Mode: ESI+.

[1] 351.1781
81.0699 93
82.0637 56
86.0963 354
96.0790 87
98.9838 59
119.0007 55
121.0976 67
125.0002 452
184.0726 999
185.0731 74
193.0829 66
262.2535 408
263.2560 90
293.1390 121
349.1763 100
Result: Fragments with one fitting formula: 121.0976 C4H13N2O2+, 86.0963 C5H12N+, 81.0699 C6H9+. No formula scored well. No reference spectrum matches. Elutes at 9.5 min.

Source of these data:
Source: Homo sapiens
Acquired on: maXis
Sample metadata: material: blood serum; clinical group: inflammatory bowel disease
Data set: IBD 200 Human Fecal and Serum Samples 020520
